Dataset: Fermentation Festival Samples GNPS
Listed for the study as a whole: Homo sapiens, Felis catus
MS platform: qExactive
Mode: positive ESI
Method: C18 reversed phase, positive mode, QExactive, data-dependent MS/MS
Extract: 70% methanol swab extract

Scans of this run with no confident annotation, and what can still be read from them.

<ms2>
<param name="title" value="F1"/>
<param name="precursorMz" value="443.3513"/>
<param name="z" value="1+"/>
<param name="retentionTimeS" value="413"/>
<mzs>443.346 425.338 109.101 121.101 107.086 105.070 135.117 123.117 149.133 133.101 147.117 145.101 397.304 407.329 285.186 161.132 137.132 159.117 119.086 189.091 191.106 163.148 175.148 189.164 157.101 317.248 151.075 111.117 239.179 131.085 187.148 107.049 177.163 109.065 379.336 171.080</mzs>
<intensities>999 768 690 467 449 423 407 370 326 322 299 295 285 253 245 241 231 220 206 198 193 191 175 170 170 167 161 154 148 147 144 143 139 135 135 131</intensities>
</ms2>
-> Fragments with one fitting formula: 163.148 C12H19+, 161.132 C12H17+, 159.117 C12H15+, 157.101 C12H13+, 149.133 C11H17+, 147.117 C11H15+, 145.101 C11H13+, 137.132 C10H17+, 135.117 C10H15+, 133.101 C10H13+, 131.085 C10H11+, 123.117 C9H15+, 119.086 C9H11+, 111.117 C8H15+, 109.101 C8H13+, 109.065 C7H9O+, 107.086 C8H11+, 107.049 C7H7O+, 105.070 C8H9+. No formula scored well. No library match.

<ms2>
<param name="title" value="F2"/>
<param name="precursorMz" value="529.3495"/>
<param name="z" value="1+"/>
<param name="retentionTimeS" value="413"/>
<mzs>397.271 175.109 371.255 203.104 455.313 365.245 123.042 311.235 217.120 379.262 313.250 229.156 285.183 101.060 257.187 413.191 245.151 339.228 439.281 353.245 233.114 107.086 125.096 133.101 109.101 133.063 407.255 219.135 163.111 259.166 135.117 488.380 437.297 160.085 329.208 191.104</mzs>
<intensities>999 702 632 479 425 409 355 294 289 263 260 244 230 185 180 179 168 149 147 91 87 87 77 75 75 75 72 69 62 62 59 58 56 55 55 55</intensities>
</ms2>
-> Fragments with one fitting formula: 135.117 C10H15+, 133.101 C10H13+, 109.101 C8H13+, 107.086 C8H11+, 101.060 C5H9O2+. No formula scored well. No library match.

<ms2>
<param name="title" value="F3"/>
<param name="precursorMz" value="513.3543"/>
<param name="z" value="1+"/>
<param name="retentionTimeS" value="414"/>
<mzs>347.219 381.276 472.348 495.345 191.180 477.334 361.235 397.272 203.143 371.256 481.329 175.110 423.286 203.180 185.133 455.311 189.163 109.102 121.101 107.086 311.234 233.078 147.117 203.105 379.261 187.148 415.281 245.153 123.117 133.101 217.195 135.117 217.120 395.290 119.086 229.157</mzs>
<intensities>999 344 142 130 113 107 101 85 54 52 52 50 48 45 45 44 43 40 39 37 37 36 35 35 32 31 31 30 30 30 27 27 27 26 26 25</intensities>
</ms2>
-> No formula scored well. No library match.

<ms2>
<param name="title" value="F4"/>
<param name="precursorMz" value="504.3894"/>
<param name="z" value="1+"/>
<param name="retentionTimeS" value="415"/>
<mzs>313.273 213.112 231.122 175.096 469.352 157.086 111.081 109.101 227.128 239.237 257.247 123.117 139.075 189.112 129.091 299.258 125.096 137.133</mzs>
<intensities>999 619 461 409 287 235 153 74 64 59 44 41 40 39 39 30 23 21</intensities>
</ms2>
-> Fragments with one fitting formula: 157.086 C8H13O3+, 111.081 C7H11O+, 109.101 C8H13+. No formula scored well. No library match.

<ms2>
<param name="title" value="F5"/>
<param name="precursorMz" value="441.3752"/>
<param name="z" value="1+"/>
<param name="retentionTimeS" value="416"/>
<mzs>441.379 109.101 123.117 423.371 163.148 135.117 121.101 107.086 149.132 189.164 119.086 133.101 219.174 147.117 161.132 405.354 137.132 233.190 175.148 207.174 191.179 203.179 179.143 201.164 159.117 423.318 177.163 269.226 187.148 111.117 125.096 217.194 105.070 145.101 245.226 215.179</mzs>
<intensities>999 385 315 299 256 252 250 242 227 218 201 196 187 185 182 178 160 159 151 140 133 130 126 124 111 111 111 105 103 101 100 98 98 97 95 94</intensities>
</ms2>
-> Fragments with one fitting formula: 163.148 C12H19+, 161.132 C12H17+, 159.117 C12H15+, 149.132 C11H17+, 147.117 C11H15+, 145.101 C11H13+, 137.132 C10H17+, 135.117 C10H15+, 133.101 C10H13+, 125.096 C8H13O+, 123.117 C9H15+, 119.086 C9H11+, 111.117 C8H15+, 109.101 C8H13+, 107.086 C8H11+, 105.070 C8H9+. No formula scored well. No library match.

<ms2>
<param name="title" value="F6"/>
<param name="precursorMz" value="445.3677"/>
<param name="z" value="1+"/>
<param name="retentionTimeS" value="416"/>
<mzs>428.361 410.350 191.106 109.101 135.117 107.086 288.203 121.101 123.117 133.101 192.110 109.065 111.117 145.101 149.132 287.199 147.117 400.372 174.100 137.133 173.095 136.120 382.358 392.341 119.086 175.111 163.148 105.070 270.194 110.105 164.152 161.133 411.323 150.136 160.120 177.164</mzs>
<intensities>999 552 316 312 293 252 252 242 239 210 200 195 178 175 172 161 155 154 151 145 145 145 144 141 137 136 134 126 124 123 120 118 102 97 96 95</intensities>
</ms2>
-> Fragments with one fitting formula: 163.148 C12H19+, 161.133 C12H17+, 149.132 C11H17+, 147.117 C11H15+, 145.101 C11H13+, 137.133 C10H17+, 135.117 C10H15+, 133.101 C10H13+, 123.117 C9H15+, 119.086 C9H11+, 111.117 C8H15+, 109.101 C8H13+, 109.065 C7H9O+, 107.086 C8H11+, 105.070 C8H9+. No formula scored well. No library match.

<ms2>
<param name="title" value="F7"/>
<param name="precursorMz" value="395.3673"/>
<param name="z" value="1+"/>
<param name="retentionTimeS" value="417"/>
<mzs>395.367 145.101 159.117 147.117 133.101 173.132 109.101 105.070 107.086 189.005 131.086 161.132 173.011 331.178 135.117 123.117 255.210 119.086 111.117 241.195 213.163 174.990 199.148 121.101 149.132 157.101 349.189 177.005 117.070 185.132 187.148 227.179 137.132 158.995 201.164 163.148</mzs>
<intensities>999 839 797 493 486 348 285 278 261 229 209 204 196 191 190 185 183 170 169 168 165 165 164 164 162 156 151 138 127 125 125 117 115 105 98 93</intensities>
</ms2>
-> Fragments with one fitting formula: 173.132 C13H17+, 163.148 C12H19+, 161.132 C12H17+, 159.117 C12H15+, 157.101 C12H13+, 149.132 C11H17+, 147.117 C11H15+, 145.101 C11H13+, 137.132 C10H17+, 135.117 C10H15+, 133.101 C10H13+, 131.086 C10H11+, 123.117 C9H15+, 119.086 C9H11+, 117.070 C9H9+, 111.117 C8H15+, 109.101 C8H13+, 107.086 C8H11+, 105.070 C8H9+. No formula scored well. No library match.

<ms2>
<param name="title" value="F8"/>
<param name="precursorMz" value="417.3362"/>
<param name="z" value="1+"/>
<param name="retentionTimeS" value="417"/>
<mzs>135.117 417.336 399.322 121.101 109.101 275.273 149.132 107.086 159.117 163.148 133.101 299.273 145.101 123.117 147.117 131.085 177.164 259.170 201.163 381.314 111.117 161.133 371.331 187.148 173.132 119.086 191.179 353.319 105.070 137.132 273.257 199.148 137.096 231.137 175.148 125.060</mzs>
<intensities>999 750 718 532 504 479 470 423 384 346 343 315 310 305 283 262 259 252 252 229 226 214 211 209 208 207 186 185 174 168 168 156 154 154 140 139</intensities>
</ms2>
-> Fragments with one fitting formula: 173.132 C13H17+, 163.148 C12H19+, 161.133 C12H17+, 159.117 C12H15+, 149.132 C11H17+, 147.117 C11H15+, 145.101 C11H13+, 137.132 C10H17+, 137.096 C9H13O+, 135.117 C10H15+, 133.101 C10H13+, 131.085 C10H11+, 125.060 C7H9O2+, 123.117 C9H15+, 119.086 C9H11+, 111.117 C8H15+, 109.101 C8H13+, 107.086 C8H11+, 105.070 C8H9+. No formula scored well. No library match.
